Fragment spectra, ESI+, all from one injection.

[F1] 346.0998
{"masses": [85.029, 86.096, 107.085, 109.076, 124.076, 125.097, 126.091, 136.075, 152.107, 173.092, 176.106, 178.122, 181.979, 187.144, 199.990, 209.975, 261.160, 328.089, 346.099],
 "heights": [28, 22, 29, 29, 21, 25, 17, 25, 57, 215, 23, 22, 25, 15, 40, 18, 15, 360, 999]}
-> Precursor loses H2O to 328.089. By mass alone: 173.092 C7H13N2O3+, 152.107 C9H14NO+, 136.075 C8H10NO+, 125.097 C8H13O+, 124.076 C7H10NO+, 109.076 C6H9N2+, 107.085 C8H11+, 86.096 C5H12N+, 85.029 C4H5O2+. Ranked ion formulas (unconfirmed): C11H16N5O8+ 0.33; C17H14F2N3O3+ 0.09; C12H20N5O3S2+ 0.08. Retention time: 170 s.

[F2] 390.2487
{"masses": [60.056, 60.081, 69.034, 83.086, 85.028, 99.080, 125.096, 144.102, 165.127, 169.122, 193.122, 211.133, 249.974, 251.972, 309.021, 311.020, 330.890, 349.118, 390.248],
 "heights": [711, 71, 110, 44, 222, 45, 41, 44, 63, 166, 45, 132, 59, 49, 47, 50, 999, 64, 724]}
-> By mass alone: 169.122 C10H17O2+, 165.127 C11H17O+, 85.028 C4H5O2+, 69.034 C4H5O+, 60.081 C3H10N+. Commonly read as 85.028 (the acylcarnitine marker), though other structures fit. Retention time: 174 s.

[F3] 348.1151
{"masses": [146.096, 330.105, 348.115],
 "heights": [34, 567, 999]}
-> Tentative composition C17H16F2N3O3+. Retention time: 177 s.
Annotated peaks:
348.115 = precursor
330.105 = C17H14F2N3O2+ (loss of H2O)
146.096 = C10H12N+

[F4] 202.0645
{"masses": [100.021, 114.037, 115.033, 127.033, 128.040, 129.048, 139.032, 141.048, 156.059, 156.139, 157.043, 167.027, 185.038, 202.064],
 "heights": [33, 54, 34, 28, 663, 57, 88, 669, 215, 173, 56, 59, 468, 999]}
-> [M+H]+ of C7H11N3O2S; best candidate, uncertain: Ovothiol A, Cn1cnc(S)c1CC(N)C(=O)O. Retention time: 170 s.
Annotated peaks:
202.064 = precursor
185.038 = C7H9N2O2S+ (loss of NH3)
167.027 = C7H7N2OS+ (loss of H2O + NH3)
157.043 = C6H9N2OS+ (loss of CH3NO)
156.059 = C6H10N3S+ (loss of CH2O2)
141.048 = C6H9N2S+ (loss of CH3NO2)
139.032 = C6H7N2S+ (loss of CH5NO2)
129.048 = C5H9N2S+ (loss of C2H3NO2)
127.033 = C5H7N2S+ (loss of C2H5NO2)
115.033 = C4H7N2S+ (loss of C3H5NO2)
114.037 = C5H8NS+ (loss of C2H4N2O2)
100.021 = C4H6NS+ (loss of C3H6N2O2)
Structure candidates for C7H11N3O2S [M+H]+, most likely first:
0.54 Ovothiol A, Cn1cnc(S)c1CC(N)C(=O)O
0.09 Cn1cnc(CC(N)C(=O)O)c1S
0.05 Cn1c(CC(N)C(=O)O)c[nH]c1=S
0.32 other

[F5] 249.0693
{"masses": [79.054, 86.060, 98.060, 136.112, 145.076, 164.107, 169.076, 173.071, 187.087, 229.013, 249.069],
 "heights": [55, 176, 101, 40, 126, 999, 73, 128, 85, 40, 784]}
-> Ion formula C12H13N2O2S+; adduct and structure open. This scan alone may not settle the call. Retention time: 176 s.

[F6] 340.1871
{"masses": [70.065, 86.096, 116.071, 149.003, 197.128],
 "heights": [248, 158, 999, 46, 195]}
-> Tentatively CCC(C)C(NC(=O)C1CCC(=O)N1)C(=O)N1CCCC1C(=O)O or a related isomer (C16H25N3O5, [M+H]+). Retention time: 171 s.
Annotated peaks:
197.128 = C10H17N2O2+ (loss of C6H9NO3)
116.071 = C5H10NO2+
86.096 = C5H12N+
70.065 = C4H8N+
Structure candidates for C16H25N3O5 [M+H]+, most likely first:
0.60 CCC(C)C(NC(=O)C1CCC(=O)N1)C(=O)N1CCCC1C(=O)O
0.11 CC(C)CC(NC(=O)C1CCC(=O)N1)C(=O)N1CCCC1C(=O)O
0.29 other

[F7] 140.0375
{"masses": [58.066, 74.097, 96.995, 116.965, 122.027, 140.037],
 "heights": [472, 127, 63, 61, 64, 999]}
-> [M+H]+ of C3H9NO3S, probably N-Methyltaurine, CNCCS(=O)(=O)O. Retention time: 174 s.
Annotated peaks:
140.037 = precursor
122.027 = C3H8NO2S+ (loss of H2O)
96.995 = CH5O3S+ (loss of C2H5N)
58.066 = C3H8N+ (loss of H2O3S)
Structure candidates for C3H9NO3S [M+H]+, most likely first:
0.77 N-Methyltaurine, CNCCS(=O)(=O)O
0.23 other

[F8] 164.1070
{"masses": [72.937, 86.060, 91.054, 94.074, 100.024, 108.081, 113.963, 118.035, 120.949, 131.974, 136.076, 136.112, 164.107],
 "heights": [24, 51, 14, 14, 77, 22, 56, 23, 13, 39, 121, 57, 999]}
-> C10H14NO+; most likely C10H13NO as [M+H]+. No structure assigned. Retention time: 172 s.
Annotated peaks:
164.107 = precursor
136.112 = C9H14N+ (loss of CO)
136.076 = C8H10NO+ (loss of C2H4)
108.081 = C7H10N+ (loss of C3H4O)
91.054 = C7H7+ (loss of C3H7NO)
86.060 = C4H8NO+ (loss of C6H6)

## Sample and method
Source given for the study: environmental samples
Instrument: Q Exactive
Method: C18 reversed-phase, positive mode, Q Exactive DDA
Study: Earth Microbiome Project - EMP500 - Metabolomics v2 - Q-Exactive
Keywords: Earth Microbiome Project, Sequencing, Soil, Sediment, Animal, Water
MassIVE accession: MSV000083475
